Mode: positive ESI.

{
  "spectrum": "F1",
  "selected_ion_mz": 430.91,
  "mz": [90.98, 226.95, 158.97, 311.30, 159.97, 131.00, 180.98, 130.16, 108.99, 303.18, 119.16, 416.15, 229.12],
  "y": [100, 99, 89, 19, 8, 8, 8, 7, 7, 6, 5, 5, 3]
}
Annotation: Likely inorganic or metal-containing ion. (p = 0.80). Eluted at 464 s.

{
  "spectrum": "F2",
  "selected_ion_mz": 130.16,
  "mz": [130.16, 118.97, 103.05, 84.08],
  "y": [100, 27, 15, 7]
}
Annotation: Ion formula C8H20N+; adduct and structure open. A better scan would help confirm this. Eluted at 390 s.

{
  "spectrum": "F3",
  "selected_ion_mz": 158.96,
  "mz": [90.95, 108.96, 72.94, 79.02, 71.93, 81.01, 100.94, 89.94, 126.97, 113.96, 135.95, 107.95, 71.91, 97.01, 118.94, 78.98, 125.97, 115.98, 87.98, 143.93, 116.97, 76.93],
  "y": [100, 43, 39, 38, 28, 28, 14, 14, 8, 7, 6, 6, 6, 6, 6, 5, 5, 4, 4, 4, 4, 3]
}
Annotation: Likely inorganic or metal-containing ion. (p = 0.80). Eluted at 484 s.

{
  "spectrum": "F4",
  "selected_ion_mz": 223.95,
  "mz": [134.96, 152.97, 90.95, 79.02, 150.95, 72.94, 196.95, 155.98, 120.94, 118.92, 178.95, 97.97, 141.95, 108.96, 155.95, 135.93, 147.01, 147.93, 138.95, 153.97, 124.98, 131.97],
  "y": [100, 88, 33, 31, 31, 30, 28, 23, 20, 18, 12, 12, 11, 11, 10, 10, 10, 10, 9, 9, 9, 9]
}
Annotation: Likely inorganic or metal-containing ion. A better scan would help confirm this. (p = 0.78). Eluted at 486 s.

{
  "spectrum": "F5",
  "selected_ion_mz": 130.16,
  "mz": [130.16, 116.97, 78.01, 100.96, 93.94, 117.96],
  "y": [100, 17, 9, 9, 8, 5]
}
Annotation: Ion formula probably C8H20N+. Eluted at 389 s.

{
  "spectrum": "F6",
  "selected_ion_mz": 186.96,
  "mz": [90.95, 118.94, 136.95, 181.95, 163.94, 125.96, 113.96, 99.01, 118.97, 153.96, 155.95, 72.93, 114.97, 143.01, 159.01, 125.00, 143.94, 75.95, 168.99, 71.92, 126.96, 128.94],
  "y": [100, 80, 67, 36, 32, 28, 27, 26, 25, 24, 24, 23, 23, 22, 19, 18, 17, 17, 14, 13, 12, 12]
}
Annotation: Likely inorganic or metal-containing ion. A better scan would help confirm this. (p = 0.74). Eluted at 495 s.

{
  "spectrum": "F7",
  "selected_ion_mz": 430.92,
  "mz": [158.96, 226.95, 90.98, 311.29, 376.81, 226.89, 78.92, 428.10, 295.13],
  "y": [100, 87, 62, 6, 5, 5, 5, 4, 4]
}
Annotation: Likely inorganic or metal-containing ion. (p = 0.80). Eluted at 466 s.

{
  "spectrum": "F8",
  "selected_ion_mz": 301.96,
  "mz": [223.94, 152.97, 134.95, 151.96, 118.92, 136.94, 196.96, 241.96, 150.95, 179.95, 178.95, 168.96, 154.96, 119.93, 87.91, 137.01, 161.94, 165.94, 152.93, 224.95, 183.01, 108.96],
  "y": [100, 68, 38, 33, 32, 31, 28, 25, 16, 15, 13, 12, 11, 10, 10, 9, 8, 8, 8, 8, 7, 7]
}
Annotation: Likely inorganic or metal-containing ion. (p = 0.80). Eluted at 483 s.

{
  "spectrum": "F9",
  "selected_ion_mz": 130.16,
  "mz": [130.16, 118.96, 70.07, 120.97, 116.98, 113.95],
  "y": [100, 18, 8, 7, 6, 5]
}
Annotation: Ion formula probably C8H20N+. Eluted at 409 s.

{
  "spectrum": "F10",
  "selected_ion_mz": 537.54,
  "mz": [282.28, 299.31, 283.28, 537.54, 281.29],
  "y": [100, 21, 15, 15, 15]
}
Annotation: [M+H]+ of C34H68N2O2; a weak lead is N-[2-(hexadecanoylamino)ethyl]hexadecanamide, CCCCCCCCCCCCCCCC(=O)NCCNC(=O)CCCCCCCCCCCCCCC or something close to it. (p = 0.68). Eluted at 433 s.
Candidates for C34H68N2O2 [M+H]+, with the chance of each: N-[2-(hexadecanoylamino)ethyl]hexadecanamide, CCCCCCCCCCCCCCCC(=O)NCCNC(=O)CCCCCCCCCCCCCCC, p=0.68; none of these, p=0.32

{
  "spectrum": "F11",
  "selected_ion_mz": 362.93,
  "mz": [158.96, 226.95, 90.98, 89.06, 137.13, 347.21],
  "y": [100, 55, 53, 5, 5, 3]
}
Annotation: Likely inorganic or metal-containing ion. (p = 0.80). Eluted at 465 s.

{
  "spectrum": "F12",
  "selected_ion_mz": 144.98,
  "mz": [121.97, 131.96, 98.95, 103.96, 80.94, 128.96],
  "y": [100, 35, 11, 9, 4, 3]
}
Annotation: Probably not a sample metabolite as such: chromium adduct ion, CrC2H7NO3+. A better scan would help confirm this. (p = 0.80). Eluted at 387 s.

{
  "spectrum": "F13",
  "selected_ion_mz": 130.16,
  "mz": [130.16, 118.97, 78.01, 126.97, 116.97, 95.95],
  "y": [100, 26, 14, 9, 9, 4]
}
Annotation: Ion formula probably C8H20N+. A better scan would help confirm this. Eluted at 390 s.

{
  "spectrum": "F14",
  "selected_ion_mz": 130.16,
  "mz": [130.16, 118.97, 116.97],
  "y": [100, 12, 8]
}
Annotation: Ion formula probably C8H20N+. Eluted at 411 s.

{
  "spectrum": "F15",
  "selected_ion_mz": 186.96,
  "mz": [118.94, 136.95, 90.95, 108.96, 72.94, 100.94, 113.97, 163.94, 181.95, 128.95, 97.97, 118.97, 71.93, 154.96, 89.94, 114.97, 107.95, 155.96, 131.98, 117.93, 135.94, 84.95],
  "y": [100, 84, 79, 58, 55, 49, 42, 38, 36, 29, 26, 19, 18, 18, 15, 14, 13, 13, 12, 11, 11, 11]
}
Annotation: Likely inorganic or metal-containing ion. (p = 0.80). Eluted at 480 s.

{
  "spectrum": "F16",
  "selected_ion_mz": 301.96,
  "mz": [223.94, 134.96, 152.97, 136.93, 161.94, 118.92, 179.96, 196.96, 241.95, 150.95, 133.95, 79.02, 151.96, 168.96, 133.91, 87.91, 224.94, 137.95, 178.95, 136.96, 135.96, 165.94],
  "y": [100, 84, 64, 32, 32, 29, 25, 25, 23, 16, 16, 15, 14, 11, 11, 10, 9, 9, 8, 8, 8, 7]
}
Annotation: Likely inorganic or metal-containing ion. (p = 0.80). Eluted at 486 s.

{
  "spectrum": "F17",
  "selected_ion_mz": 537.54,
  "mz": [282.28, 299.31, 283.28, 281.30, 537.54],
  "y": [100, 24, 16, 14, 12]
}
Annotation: [M+H]+ of C34H68N2O2; a weak lead is N-[2-(hexadecanoylamino)ethyl]hexadecanamide, CCCCCCCCCCCCCCCC(=O)NCCNC(=O)CCCCCCCCCCCCCCC or something close to it. Class: Fatty Acyls. (p = 0.68). Eluted at 434 s.
Candidates for C34H68N2O2 [M+H]+, with the chance of each: N-[2-(hexadecanoylamino)ethyl]hexadecanamide, CCCCCCCCCCCCCCCC(=O)NCCNC(=O)CCCCCCCCCCCCCCC, p=0.68; none of these, p=0.32

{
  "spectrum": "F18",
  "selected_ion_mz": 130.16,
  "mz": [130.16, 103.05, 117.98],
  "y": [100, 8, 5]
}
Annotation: Ion formula probably C8H20N+. A better scan would help confirm this. Eluted at 462 s.

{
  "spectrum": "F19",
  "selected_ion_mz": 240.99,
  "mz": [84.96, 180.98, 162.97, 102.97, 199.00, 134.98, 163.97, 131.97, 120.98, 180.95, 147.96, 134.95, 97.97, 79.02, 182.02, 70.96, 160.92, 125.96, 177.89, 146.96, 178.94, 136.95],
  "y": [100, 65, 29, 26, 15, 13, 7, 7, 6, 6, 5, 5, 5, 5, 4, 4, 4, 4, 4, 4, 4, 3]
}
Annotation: Likely inorganic or metal-containing ion. (p = 0.80). Eluted at 491 s.

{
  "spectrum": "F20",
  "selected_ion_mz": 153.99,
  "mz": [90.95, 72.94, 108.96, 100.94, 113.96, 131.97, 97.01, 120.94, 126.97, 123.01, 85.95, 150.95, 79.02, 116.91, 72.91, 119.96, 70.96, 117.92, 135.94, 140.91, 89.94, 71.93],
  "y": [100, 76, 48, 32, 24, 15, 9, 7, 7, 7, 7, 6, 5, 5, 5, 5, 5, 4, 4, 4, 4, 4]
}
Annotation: Likely inorganic or metal-containing ion. (p = 0.80). Eluted at 481 s.

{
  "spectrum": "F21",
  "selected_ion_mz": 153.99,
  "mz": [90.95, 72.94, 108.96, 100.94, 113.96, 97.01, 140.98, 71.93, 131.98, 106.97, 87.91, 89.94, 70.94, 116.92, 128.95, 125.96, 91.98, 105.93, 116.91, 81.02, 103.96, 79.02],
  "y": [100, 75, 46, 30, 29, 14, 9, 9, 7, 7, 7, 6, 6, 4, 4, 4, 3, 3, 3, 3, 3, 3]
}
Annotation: Likely inorganic or metal-containing ion. (p = 0.80). Eluted at 482 s.

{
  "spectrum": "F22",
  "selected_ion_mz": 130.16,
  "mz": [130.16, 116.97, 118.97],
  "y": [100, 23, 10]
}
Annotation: Ion formula probably C8H20N+. A better scan would help confirm this. Eluted at 404 s.

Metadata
MS platform: Maxis II HD Bruker q-TOF
Preparation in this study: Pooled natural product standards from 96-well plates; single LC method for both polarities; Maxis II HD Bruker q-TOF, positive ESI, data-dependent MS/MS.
Study design: A library of pure natural product standards isolated from various species was analyzed by untargeted LC-MS/MS in positive ion mode to build spectral libraries. of 96-well plates were pooled by column, and blank runs are included.
Run type: standard
Title: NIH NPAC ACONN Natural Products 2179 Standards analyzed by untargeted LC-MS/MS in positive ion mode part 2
Tags: Standards, Natural Products, NIH, Spectral libraries, Pure compounds
Repository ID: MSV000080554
